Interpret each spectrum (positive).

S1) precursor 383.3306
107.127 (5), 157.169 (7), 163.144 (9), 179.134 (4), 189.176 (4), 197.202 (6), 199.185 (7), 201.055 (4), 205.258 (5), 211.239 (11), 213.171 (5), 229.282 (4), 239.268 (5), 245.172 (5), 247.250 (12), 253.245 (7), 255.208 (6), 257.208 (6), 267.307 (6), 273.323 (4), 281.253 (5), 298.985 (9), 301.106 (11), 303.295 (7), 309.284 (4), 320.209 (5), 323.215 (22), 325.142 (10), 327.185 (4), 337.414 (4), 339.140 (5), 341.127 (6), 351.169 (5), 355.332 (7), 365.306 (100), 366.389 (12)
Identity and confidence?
Tentative composition C27H43O+. A better scan would help confirm this. Retention time: 18.9 min.

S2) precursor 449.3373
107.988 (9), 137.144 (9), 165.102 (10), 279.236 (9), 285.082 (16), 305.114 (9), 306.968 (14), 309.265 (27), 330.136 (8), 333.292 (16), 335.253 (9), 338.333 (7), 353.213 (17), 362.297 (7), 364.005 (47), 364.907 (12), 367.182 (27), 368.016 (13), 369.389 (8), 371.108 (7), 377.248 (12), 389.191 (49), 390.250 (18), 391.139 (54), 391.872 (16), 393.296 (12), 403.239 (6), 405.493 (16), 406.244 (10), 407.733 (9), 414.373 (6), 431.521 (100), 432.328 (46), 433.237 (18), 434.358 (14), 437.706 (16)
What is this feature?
Fragments with one fitting formula: 165.102 C9H13N2O+. No formula scored well. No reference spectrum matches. Retention time: 18.9 min.

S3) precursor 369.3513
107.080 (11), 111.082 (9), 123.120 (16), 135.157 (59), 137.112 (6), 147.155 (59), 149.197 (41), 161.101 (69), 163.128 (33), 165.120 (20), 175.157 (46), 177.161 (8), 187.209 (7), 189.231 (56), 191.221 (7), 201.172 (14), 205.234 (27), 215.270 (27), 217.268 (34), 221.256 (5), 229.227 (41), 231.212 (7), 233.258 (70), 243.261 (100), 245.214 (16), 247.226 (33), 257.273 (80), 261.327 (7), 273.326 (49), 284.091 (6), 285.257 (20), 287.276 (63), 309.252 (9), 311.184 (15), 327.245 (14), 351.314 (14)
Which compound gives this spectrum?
The ion is C27H45+. A better scan would help confirm this. Some main peaks are unassigned, so the spectrum may be mixed. Retention time: 19.0 min.

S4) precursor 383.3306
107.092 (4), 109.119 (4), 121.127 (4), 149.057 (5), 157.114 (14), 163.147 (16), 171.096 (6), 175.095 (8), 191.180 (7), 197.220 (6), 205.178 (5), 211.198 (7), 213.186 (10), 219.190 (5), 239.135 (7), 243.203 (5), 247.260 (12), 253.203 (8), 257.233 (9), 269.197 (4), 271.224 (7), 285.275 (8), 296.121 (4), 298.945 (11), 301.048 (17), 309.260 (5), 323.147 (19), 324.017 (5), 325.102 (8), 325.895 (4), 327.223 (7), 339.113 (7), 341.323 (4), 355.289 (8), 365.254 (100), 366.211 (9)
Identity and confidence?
Tentative composition C27H43O+. A better scan would help confirm this. Retention time: 19.1 min.

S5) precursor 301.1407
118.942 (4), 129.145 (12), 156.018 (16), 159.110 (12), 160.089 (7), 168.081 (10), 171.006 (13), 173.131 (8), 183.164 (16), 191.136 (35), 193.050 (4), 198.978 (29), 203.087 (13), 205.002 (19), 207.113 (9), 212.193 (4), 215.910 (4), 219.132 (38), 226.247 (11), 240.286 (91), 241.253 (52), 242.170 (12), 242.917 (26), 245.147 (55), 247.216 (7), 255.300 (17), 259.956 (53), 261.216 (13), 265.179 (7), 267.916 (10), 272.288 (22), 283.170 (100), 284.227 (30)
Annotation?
The ion is C16H22NaO4+. Another ion of the same compound would help confirm this. Some main peaks are unassigned, so the spectrum may be mixed. Retention time: 19.2 min.

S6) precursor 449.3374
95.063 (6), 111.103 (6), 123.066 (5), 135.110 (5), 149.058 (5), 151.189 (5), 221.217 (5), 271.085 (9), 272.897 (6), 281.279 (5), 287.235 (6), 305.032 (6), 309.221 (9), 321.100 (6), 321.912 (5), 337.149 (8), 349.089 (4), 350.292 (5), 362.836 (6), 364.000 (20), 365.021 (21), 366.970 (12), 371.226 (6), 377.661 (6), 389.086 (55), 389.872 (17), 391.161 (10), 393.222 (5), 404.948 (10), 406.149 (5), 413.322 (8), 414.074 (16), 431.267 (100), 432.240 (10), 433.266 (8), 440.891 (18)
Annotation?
Tentative composition C26H45N2O4+. A better scan would help confirm this. Some main peaks are unassigned, so the spectrum may be mixed. Retention time: 19.4 min.

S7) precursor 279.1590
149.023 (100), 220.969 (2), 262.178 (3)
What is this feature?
C16H23O4+; most likely C16H22O4 as [M+H]+. No structure assigned. Likely class: Benzene and substituted derivatives. Confidence 0.98. Retention time: 19.5 min.
Structure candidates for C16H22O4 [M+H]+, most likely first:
  Dibutyl phthalate, CCCCOC(=O)c1ccccc1C(=O)OCCCC, p=30%
  Diisobutyl phthalate, CC(C)COC(=O)c1ccccc1C(=O)OCC(C)C, p=11%
  MEHP, CCCCC(CC)COC(=O)c1ccccc1C(=O)O, p=7%
  Octyl hydrogen phthalate, CCCCCCCCOC(=O)c1ccccc1C(=O)O, p=5%
  something else, p=47%
Peak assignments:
  149.023: C8H5O3+

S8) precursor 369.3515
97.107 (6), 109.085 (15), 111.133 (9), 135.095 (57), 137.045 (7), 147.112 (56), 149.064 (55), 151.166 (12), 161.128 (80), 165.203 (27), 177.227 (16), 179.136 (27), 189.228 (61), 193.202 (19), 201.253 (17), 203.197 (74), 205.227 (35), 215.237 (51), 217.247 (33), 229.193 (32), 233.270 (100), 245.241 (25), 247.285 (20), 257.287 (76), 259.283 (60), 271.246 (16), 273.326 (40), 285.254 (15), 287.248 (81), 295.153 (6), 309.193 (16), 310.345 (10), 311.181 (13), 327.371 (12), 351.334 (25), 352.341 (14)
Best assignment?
The ion is C27H45+. A better scan would help confirm this. Some main peaks are unassigned, so the spectrum may be mixed. Retention time: 19.6 min.

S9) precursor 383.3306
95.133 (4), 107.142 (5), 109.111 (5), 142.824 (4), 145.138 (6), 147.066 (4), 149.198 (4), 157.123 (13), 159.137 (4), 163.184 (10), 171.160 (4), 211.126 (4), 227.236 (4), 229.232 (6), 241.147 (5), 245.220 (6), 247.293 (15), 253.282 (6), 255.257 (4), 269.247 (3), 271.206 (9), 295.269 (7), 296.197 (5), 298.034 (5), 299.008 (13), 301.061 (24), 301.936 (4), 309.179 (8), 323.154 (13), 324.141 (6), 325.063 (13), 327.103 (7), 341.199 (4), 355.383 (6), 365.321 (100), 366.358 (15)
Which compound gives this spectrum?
Tentative composition C27H43O+. Retention time: 19.6 min.

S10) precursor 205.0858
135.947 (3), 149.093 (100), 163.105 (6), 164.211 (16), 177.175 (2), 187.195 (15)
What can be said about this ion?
Tentative composition C12H13O3+. A better scan would help confirm this. Some main peaks are unassigned, so the spectrum may be mixed. Retention time: 19.7 min.

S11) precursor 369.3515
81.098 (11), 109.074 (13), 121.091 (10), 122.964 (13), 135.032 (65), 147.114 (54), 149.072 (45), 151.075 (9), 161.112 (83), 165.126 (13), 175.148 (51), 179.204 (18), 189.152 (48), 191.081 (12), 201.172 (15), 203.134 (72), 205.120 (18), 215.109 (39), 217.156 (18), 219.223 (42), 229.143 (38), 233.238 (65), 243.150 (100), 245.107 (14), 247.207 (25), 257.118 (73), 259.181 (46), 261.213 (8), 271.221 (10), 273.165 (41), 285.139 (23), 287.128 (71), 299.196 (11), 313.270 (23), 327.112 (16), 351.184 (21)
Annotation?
The ion is C27H45+. A better scan would help confirm this. Some main peaks are unassigned, so the spectrum may be mixed. Retention time: 19.7 min.

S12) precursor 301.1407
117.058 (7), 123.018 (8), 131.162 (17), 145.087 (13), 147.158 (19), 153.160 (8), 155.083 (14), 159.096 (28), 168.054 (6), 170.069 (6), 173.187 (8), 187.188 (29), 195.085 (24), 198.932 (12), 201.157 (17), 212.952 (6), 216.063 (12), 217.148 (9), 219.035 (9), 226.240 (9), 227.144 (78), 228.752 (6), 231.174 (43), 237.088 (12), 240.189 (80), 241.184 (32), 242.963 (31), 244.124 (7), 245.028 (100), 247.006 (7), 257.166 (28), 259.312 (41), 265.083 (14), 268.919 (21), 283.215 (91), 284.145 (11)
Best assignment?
The ion is C16H22NaO4+. Another ion of the same compound would help confirm this. Some main peaks are unassigned, so the spectrum may be mixed. Retention time: 19.8 min.

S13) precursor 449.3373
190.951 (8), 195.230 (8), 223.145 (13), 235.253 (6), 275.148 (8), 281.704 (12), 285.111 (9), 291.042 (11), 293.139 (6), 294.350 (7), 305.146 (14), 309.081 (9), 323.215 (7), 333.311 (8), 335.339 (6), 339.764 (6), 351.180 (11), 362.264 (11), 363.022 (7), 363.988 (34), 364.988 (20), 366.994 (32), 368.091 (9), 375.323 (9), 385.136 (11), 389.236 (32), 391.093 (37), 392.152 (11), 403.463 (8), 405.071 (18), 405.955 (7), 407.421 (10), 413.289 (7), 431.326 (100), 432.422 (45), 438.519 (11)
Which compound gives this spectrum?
Tentative composition C26H45N2O4+. Some main peaks are unassigned, so the spectrum may be mixed. Retention time: 19.8 min.

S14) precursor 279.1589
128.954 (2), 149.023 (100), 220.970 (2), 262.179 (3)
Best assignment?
C16H23O4+; most likely C16H22O4 as [M+H]+. No structure assigned. Confidence 0.98. Retention time: 19.9 min.
Structure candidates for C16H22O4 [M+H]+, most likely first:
  Dibutyl phthalate, CCCCOC(=O)c1ccccc1C(=O)OCCCC, p=30%
  Diisobutyl phthalate, CC(C)COC(=O)c1ccccc1C(=O)OCC(C)C, p=11%
  MEHP, CCCCC(CC)COC(=O)c1ccccc1C(=O)O, p=7%
  Octyl hydrogen phthalate, CCCCCCCCOC(=O)c1ccccc1C(=O)O, p=5%
  something else, p=47%
Peak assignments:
  149.023: C8H5O3+

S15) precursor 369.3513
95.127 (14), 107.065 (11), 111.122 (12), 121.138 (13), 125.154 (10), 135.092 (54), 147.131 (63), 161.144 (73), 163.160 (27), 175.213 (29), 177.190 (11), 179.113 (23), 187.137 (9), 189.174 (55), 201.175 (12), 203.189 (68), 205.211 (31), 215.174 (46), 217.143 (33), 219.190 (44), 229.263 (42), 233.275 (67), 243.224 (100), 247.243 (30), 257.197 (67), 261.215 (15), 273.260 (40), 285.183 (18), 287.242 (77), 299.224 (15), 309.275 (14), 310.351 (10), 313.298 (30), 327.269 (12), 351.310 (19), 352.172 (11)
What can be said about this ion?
The ion is C27H45+. A better scan would help confirm this. Some main peaks are unassigned, so the spectrum may be mixed. Retention time: 19.9 min.

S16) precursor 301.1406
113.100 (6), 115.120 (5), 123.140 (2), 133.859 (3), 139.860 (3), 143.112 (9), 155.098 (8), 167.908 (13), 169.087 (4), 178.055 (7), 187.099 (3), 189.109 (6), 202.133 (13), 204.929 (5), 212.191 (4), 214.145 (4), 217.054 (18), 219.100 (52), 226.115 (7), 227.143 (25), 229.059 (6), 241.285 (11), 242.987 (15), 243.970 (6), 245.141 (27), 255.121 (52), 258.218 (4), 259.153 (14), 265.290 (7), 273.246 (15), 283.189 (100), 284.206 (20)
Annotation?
The ion is C16H22NaO4+. Another ion of the same compound would help confirm this. Some main peaks are unassigned, so the spectrum may be mixed. Retention time: 20.0 min.

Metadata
MS platform: LTQ Velos ETD
Sample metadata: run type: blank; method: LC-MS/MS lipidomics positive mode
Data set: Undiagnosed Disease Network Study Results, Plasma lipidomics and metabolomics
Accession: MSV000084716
